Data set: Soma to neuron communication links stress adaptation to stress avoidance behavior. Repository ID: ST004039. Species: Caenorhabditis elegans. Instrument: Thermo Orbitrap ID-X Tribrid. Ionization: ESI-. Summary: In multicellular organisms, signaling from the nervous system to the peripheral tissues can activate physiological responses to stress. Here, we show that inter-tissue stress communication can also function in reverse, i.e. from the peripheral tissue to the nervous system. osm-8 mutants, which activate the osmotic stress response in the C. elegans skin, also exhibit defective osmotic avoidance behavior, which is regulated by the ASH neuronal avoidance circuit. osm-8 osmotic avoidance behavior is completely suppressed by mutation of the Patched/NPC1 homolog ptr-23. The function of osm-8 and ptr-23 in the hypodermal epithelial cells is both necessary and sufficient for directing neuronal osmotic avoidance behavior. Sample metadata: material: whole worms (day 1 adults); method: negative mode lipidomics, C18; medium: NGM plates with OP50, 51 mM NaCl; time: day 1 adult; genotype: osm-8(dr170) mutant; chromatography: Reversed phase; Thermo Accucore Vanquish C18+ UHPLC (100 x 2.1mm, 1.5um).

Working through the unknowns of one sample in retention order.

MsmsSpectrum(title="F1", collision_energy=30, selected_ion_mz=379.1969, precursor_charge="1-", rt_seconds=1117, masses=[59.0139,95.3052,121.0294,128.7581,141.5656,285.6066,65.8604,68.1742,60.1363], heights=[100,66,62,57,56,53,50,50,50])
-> Best ion formula, uncertain: C17H31O9-. A better scan would help confirm this. Some main peaks are unassigned, so the spectrum may be mixed.

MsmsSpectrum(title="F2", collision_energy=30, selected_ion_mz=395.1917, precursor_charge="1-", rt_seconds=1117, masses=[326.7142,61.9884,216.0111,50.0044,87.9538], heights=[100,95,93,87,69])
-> Best ion formula, uncertain: C17H31O10-. Another ion of the same compound would help confirm this. Some main peaks are unassigned, so the spectrum may be mixed. The spectrum may be mixed.

MsmsSpectrum(title="F3", collision_energy=30, selected_ion_mz=355.1757, rt_seconds=1117, masses=[59.0138,218.0268,99.1237], heights=[100,49,47], annotation=["C2H3O2-","",""])
-> Best ion formula, uncertain: C18H27O7-. The spectrum may be mixed.

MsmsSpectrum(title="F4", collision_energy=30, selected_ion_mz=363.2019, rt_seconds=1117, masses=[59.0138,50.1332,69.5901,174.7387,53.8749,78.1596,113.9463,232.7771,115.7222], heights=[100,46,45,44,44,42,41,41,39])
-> Best ion formula, uncertain: C17H31O8-. Some main peaks are unassigned, so the spectrum may be mixed. The spectrum may be mixed.

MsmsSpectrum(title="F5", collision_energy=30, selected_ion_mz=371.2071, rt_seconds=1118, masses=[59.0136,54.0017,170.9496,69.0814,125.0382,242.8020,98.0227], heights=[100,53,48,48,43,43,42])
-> Best ion formula, uncertain: C19H31O7-. A better scan would help confirm this. Some main peaks are unassigned, so the spectrum may be mixed. The spectrum may be mixed.

MsmsSpectrum(title="F6", collision_energy=30, selected_ion_mz=345.2276, rt_seconds=1118, masses=[59.0137,117.2895,135.8562,164.3517,69.5899,297.3979], heights=[100,18,18,17,17,17], annotation=["C2H3O2-","","","","",""])
-> Best ion formula, uncertain: C18H33O6-. A better scan would help confirm this. The spectrum may be mixed.

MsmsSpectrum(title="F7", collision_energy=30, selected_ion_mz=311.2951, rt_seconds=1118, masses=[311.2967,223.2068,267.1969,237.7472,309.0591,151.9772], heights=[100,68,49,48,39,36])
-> The ion is C20H39O2-. The spectrum may be mixed.

MsmsSpectrum(title="F8", collision_energy=30, selected_ion_mz=315.1446, rt_seconds=1118, masses=[59.0138,91.0223,315.1422,93.0189,96.9872,244.2205], heights=[100,67,24,24,16,15], annotation=["C2H3O2-","","C15H23O7- (precursor)","C2H5O4-","",""])
-> Best ion formula, uncertain: C15H23O7-. A better scan would help confirm this. The spectrum may be mixed.

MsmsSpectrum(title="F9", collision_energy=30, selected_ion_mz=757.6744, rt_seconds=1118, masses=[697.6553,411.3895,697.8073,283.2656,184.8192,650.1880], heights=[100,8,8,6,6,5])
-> The ion is C45H90NO7-. The selected precursor is its M+1 isotope peak.

MsmsSpectrum(title="F10", collision_energy=30, selected_ion_mz=417.2126, precursor_charge="1-", rt_seconds=1118, masses=[59.0138,357.1972,217.0204,243.8441,171.0470], heights=[100,15,13,12,10], annotation=["C2H3O2-","","","",""])
-> Best ion formula, uncertain: C20H33O9-. The spectrum may be mixed.

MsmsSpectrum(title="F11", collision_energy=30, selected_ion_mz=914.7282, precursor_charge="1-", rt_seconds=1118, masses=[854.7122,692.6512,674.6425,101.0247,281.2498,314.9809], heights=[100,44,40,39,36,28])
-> The ion is C52H100NO11-.

MsmsSpectrum(title="F12", collision_energy=30, selected_ion_mz=287.1134, rt_seconds=1119, masses=[59.0138,227.9731,203.9738,287.1138,228.9820,185.9628], heights=[100,16,8,4,4,3], annotation=["C2H3O2-","","","C13H19O7- (precursor)","",""])
-> Best ion formula, uncertain: C13H19O7-. The spectrum may be mixed.

MsmsSpectrum(title="F13", collision_energy=30, selected_ion_mz=980.7663, precursor_charge="1-", rt_seconds=1119, masses=[281.2485,980.7666,282.2542,698.5144], heights=[100,26,7,4], annotation=["C18H33O2-","C57H107NO9P- (precursor)","","C39H73NO7P-"])
-> Likely formula C57H108NO9P ([M-H]-, ion C57H107NO9P-). Class: Glycerophospholipids.
Candidates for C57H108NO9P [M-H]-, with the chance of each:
- CCCCCCCCC=CCCCCCCCC(=O)OCC(COP(=O)(O)OCCNC(=O)CCCCCCCCCCCCCCC)OC(=O)CCCCCCCC=CCCCCCCCC: 0.21
- not listed: 0.79

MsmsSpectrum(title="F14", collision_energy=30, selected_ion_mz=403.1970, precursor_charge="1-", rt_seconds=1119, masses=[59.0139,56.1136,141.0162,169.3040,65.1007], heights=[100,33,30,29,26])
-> The ion is C19H31O9-. A better scan would help confirm this. Some main peaks are unassigned, so the spectrum may be mixed. The spectrum may be mixed.

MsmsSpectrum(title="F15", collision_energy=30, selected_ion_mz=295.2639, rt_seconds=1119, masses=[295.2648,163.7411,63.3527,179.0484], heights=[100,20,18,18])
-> The ion is C19H35O2-. May be an in-source fragment.

MsmsSpectrum(title="F16", collision_energy=30, selected_ion_mz=271.1914, rt_seconds=1119, masses=[59.0136,271.1944,87.0088,127.8644,69.0293,89.0674], heights=[100,85,74,54,47,44], annotation=["C2H3O2-","C15H27O4- (precursor)","C3H3O3-","","",""])
-> Best ion formula, uncertain: C15H27O4-. The spectrum may be mixed.

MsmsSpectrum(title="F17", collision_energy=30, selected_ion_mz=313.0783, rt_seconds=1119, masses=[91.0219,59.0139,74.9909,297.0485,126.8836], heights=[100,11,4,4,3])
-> Formula candidates: C11H21O6S2- (score 0.80, explains 74%). Top candidate: [M-H]- of C11H22O6S2. If C11H21O6S2-: fragments: 91.0219 C3H7OS-, 59.0139 C2H3O2-. The spectrum may be mixed.

MsmsSpectrum(title="F18", collision_energy=30, selected_ion_mz=415.2332, rt_seconds=1119, masses=[59.0137,87.0087,381.2723,215.0392,384.7072,112.9860], heights=[100,22,21,21,18,17], annotation=["C2H3O2-","C3H3O3-","","","",""])
-> Best ion formula, uncertain: C21H35O8-. The spectrum may be mixed.

MsmsSpectrum(title="F19", collision_energy=30, selected_ion_mz=992.7672, precursor_charge="1-", rt_seconds=1119, masses=[992.7637,279.2330,305.2495,267.2321,295.2646,234.8129,141.8600,269.2492,690.9402], heights=[100,80,50,34,19,19,18,18,17], annotation=["C58H107NO9P- (precursor)","C18H31O2-","C20H33O2-","C17H31O2-","C19H35O2-","","","C17H33O2-",""])
-> Best ion formula, uncertain: C58H107NO9P-.
Candidates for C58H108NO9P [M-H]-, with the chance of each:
- CCCCCC=CCC=CCC=CCCCCCCC(=O)OCC(COP(=O)(O)OCCNC(=O)CCCCCCCCCCCCCCCCC)OC(=O)CCCCCCCCCCCCCC: 0.10
- CCC=CCC=CCC=CCCCCCCCCCC(=O)OCC(COP(=O)(O)OCCNC(=O)CCCCCCCCCCCCCCCCC)OC(=O)CCCCCCCCCCCCCC: 0.05
- CCCCCC=CCC=CCC=CCCCCCCC(=O)OCC(COP(=O)(O)OCCNC(=O)CCCCCCCCCCCCCCC)OC(=O)CCCCCCCCCCCCCCCC: 0.05
- CCC=CCC=CCC=CCCCCCCCCCC(=O)OCC(COP(=O)(O)OCCNC(=O)CCCCCCCCCCCCCCC)OC(=O)CCCCCCCCCCCCCCCC: 0.04
- CCCCCC=CCC=CCC=CCCCCCCC(=O)OCC(COP(=O)(O)OCCNC(=O)CCCCCCCCCCCCC)OC(=O)CCCCCCCCCCCCCCCCCC: 0.04
- not listed: 0.72

MsmsSpectrum(title="F20", collision_energy=30, selected_ion_mz=357.1551, rt_seconds=1119, masses=[59.0139,87.0090,72.6990,74.9090], heights=[100,56,31,30], annotation=["C2H3O2-","C3H3O3-","",""])
-> The ion is C17H25O8-. The spectrum may be mixed.

MsmsSpectrum(title="F21", collision_energy=30, selected_ion_mz=253.2172, rt_seconds=1120, masses=[253.2167,209.1554,72.6753,85.7721,54.1595,235.4568], heights=[100,43,12,10,10,10], annotation=["C16H29O2- (precursor)","C13H21O2-","","","",""])
-> The ion is C16H29O2-. A better scan would help confirm this. The spectrum may be mixed.

MsmsSpectrum(title="F22", collision_energy=30, selected_ion_mz=954.7519, precursor_charge="1-", rt_seconds=1120, masses=[267.2328,954.7518,281.2485,269.2493,255.2330,241.2179,268.2374,295.2664,378.2454,704.5248,253.2160,405.2396,152.9961,123.8918], heights=[100,80,79,31,26,10,5,5,5,4,4,4,3,3], annotation=["C17H31O2-","C55H105NO9P- (precursor)","C18H33O2-","C17H33O2-","C16H31O2-","C15H29O2-","","","","C38H75NO8P-","","","",""])
-> Best ion formula, uncertain: C55H105NO9P-.
Candidates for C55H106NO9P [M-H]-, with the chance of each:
- CCCCCCCCC=CCCCCCCCC(=O)NCCOP(=O)(O)OCC(COC(=O)CCCCCCCCCCCCCCCC)OC(=O)CCCCCCCCCCCCCC: 0.16
- CCCCCCCC=CCCCCCCCC(=O)OC(COC(=O)CCCCCCCCCCCCCCCC)COP(=O)(O)OCCNC(=O)CCCCCCCCCCCCCCC (in silico): 0.11
- not listed: 0.73

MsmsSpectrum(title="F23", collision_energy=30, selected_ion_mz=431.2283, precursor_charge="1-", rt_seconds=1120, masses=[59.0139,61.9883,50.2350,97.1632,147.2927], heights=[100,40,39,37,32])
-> The ion is C21H35O9-. A better scan would help confirm this. Some main peaks are unassigned, so the spectrum may be mixed. The spectrum may be mixed.

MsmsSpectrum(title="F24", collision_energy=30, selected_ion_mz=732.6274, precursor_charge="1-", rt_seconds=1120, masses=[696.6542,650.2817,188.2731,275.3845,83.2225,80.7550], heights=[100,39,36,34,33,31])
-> The ion is C43H87ClNO5-. A better scan would help confirm this. Some main peaks are unassigned, so the spectrum may be mixed.

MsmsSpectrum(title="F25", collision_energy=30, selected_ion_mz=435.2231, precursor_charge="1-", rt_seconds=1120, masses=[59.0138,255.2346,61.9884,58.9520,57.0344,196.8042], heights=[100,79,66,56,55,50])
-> Best ion formula, uncertain: C20H35O10-. A better scan would help confirm this.

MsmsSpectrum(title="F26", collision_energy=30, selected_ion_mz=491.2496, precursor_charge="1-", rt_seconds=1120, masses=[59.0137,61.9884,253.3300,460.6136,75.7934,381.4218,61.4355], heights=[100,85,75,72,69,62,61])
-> Best ion formula, uncertain: C23H39O11-. Another ion of the same compound would help confirm this. Some main peaks are unassigned, so the spectrum may be mixed. The spectrum may be mixed.

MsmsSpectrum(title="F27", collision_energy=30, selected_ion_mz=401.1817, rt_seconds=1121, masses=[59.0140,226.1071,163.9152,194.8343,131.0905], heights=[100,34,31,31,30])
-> The ion is C19H29O9-. A better scan would help confirm this. The spectrum may be mixed.

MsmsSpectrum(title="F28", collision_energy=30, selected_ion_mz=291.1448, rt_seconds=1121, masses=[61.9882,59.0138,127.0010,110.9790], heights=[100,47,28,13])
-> The ion is C13H23O7-. Another ion of the same compound would help confirm this. Some main peaks are unassigned, so the spectrum may be mixed. The spectrum may be mixed.

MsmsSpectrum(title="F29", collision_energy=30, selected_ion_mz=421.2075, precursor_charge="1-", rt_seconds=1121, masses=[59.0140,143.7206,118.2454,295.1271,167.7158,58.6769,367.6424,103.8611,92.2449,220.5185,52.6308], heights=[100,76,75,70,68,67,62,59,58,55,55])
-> Best ion formula, uncertain: C19H33O10-. Another ion of the same compound would help confirm this. Some main peaks are unassigned, so the spectrum may be mixed.
